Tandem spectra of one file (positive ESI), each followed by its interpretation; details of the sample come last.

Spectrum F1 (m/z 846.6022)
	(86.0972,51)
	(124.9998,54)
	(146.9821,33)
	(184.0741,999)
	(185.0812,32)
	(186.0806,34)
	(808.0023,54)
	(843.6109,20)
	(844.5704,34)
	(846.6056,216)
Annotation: C49H85NO8P+; most likely C49H84NO8P as [M+H]+. No structure assigned. It comes off at 781 s.
Peaks:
  86.0972 = C5H12N+
  124.9998 = C2H6O4P+
  184.0741 = C5H15NO4P+
  846.6056 = precursor

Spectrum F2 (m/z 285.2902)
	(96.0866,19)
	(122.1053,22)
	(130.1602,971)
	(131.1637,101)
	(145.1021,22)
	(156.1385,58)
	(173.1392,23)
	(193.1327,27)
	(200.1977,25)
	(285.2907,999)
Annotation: C17H37N2O+; most likely C17H36N2O as [M+H]+. No structure assigned. This scan alone may not settle the call. It comes off at 586 s.
Peaks:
  130.1602 = C8H20N+
  156.1385 = C9H18NO+
  285.2907 = precursor

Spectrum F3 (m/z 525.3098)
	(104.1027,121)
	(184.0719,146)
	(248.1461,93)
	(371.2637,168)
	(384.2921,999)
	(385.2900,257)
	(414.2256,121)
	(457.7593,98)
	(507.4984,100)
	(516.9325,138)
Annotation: Losses from the precursor: C2H8NO4P to 384.2921. It comes off at 459 s.

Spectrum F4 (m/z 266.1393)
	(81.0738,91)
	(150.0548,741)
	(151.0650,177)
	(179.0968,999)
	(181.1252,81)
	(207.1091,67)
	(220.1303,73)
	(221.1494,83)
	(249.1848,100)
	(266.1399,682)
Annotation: Best ion formula, uncertain: C14H20NO4+. This scan alone may not settle the call. It comes off at 363 s.

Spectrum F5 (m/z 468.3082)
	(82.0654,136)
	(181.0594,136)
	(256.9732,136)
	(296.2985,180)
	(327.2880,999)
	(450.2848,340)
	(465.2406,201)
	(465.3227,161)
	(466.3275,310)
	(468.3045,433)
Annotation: Best ion formula, uncertain: C22H47NO7P+. It comes off at 523 s.

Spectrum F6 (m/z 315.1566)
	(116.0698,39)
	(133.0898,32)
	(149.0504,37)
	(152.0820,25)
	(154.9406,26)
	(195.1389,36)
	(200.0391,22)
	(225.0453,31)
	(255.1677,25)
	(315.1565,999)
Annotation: Best ion formula, uncertain: C17H24NaO4+. This ion alone may not settle the call. It comes off at 466 s.

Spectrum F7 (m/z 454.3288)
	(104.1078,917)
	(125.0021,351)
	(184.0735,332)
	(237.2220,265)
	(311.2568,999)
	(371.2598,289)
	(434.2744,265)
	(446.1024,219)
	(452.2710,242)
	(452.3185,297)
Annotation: Low-mass fragments fit 104.1078 C5H14NO+. It comes off at 469 s.

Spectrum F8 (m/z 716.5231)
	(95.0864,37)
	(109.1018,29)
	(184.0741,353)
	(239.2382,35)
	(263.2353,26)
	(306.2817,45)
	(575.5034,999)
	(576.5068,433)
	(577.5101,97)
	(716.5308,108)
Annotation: Composition C39H75NO8P+; not identified further. It comes off at 692 s.

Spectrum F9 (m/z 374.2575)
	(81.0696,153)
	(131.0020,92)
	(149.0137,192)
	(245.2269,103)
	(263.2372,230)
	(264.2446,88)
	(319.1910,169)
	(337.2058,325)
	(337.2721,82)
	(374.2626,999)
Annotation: Low-mass fragments fit 81.0696 C6H9+. It comes off at 589 s.

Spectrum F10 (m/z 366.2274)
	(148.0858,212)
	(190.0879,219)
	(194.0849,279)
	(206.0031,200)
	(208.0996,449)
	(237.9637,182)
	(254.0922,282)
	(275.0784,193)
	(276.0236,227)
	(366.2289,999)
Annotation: Best ion formula, uncertain: C20H32NO5+. Much of the strong signal is not assigned to this ion. It comes off at 361 s.

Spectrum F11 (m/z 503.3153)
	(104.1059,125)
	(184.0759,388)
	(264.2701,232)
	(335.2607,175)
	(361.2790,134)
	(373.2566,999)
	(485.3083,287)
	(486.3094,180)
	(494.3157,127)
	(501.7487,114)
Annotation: Losses from the precursor: H2O to 485.3083. It comes off at 473 s.

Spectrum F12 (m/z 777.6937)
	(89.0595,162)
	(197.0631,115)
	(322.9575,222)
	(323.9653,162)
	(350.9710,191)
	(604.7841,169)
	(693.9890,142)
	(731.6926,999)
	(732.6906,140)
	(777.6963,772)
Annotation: Losses from the precursor: CH2O2 to 731.6926. Low-mass fragments fit 89.0595 C4H9O2+. It comes off at 364 s.

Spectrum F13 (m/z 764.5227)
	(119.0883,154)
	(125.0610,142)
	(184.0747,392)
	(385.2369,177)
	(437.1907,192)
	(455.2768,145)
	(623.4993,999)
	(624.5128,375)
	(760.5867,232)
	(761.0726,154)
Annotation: Best ion formula, uncertain: C43H75NO8P+. It comes off at 459 s.

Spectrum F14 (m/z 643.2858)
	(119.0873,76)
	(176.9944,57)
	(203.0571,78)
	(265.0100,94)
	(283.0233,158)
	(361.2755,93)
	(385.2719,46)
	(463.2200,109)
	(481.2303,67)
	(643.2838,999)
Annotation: No annotation. It comes off at 478 s.

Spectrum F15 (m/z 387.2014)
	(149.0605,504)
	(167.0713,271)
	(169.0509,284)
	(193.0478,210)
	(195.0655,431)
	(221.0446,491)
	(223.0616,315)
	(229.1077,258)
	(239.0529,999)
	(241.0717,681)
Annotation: Unknown. It comes off at 411 s.

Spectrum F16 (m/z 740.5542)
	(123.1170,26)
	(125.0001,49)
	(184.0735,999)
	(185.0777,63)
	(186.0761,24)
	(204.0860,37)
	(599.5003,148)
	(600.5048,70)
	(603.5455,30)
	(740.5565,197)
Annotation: Likely the lipid PC O-34:4 (C42H78NO7P, [M+H]+). It comes off at 644 s.
Peaks:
  125.0001 = C2H6O4P+
  184.0735 = C5H15NO4P+
  740.5565 = precursor

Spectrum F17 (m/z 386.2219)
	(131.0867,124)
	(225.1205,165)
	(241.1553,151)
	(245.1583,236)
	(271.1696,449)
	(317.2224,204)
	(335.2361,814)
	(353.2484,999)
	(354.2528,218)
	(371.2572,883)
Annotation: Low-mass fragments fit 131.0867 C10H11+. It comes off at 377 s.

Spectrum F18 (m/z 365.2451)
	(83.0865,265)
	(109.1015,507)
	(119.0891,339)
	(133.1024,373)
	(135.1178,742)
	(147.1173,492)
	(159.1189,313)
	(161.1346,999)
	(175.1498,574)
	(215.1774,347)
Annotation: Low-mass fragments fit 147.1173 C11H15+, 135.1178 C10H15+, 133.1024 C10H13+, 109.1015 C8H13+, 83.0865 C6H11+. It comes off at 685 s.

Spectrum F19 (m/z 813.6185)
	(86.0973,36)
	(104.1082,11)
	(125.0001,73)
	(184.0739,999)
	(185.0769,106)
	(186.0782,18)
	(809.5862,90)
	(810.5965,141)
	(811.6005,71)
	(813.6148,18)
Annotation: Likely the lipid PC 38:3 (C46H86NO8P, [M+H]+). The selected precursor is its M+1 isotope peak. It comes off at 749 s.

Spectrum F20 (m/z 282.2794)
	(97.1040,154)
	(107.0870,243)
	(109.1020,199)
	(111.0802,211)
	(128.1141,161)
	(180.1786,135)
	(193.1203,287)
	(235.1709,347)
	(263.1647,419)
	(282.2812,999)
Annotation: Best ion formula, uncertain: C18H36NO+. Much of the strong signal is not assigned to this ion. It comes off at 475 s.

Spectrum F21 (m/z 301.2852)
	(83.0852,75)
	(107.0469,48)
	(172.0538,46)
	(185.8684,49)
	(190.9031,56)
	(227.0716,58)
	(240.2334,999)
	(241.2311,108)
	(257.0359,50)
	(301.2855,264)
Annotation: Best ion formula, uncertain: C17H37N2O2+. It comes off at 408 s.
Peaks:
  83.0852 = C6H11+
  240.2334 = C15H30NO+ (C2H7NO lost)
  301.2855 = precursor
Candidates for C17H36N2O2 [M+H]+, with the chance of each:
  lauramidopropyl dimethylamine oxide, CCCCCCCCCCCC(=O)NCCC[N+](C)(C)[O-], p=39%
  N-[3-(2-hydroxyethylamino)propyl]dodecanamide, CCCCCCCCCCCC(=O)NCCCNCCO, p=5%
  something else, p=56%

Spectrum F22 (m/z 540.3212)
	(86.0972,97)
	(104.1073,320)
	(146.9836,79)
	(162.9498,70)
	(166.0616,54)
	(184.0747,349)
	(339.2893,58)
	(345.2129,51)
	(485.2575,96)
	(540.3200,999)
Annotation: Low-mass fragments fit 104.1073 C5H14NO+, 86.0972 C5H12N+. It comes off at 506 s.

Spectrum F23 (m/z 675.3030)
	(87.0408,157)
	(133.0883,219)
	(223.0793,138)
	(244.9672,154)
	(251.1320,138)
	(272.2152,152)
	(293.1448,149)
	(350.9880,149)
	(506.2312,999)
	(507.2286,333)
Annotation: Unassigned. It comes off at 374 s.

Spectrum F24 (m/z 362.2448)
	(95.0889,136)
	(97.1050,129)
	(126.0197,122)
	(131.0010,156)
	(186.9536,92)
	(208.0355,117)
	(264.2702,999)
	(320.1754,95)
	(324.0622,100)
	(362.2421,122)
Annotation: Tentatively the lipid SPBP 18:1;O2 (C18H38NO5P, [M+H-H2O]+). It comes off at 454 s.
Peaks:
  264.2702 = C18H34N+ (H3PO4 lost)

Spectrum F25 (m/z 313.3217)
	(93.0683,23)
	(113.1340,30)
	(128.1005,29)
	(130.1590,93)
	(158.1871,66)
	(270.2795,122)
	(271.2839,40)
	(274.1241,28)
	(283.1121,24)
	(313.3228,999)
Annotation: Best ion formula, uncertain: C19H41N2O+. It comes off at 631 s.

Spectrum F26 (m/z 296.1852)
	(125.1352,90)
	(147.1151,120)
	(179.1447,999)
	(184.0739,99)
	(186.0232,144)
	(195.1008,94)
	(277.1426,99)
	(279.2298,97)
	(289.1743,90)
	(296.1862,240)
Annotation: Best ion formula, uncertain: C16H26NO4+. It comes off at 438 s.
Peaks:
  179.1447 = C12H19O+
  296.1862 = precursor

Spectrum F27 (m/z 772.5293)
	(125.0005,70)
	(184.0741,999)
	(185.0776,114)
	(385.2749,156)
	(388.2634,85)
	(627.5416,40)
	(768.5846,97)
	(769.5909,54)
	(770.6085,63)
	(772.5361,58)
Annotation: Composition C45H75NO7P+; not identified further. Likely class: Glycerophospholipids. This scan alone may not settle the call. It comes off at 768 s.
Peaks:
  125.0005 = C2H6O4P+
  184.0741 = C5H15NO4P+
  388.2634 = C20H39NO4P+
  772.5361 = precursor

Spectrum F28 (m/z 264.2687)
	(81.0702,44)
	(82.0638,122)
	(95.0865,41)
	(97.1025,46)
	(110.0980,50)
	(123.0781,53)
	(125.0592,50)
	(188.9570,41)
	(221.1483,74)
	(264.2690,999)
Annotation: Best ion formula, uncertain: C18H34N+. May be an in-source fragment. It comes off at 454 s.

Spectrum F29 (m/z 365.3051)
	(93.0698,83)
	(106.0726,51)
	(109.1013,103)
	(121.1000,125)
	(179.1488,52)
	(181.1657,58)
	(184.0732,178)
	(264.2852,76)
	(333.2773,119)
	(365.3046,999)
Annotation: Low-mass fragments fit 109.1013 C8H13+, 93.0698 C7H9+. It comes off at 743 s.

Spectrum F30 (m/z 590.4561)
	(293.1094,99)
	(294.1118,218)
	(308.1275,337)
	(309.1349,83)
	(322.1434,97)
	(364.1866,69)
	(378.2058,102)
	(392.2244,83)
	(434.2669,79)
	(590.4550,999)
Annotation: Tentative formulas, best first: C32H65NO6P+ (score 0.22, explains 62%). It comes off at 747 s.

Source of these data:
Source: Mus musculus
MS platform: maXis 4G
Study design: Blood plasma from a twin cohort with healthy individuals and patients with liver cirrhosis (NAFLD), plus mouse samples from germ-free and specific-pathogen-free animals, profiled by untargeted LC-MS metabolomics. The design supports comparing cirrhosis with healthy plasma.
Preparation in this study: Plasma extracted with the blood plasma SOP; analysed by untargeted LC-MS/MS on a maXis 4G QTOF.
Group: specific-pathogen-free mouse
Study: Nobel twin study blood plasma
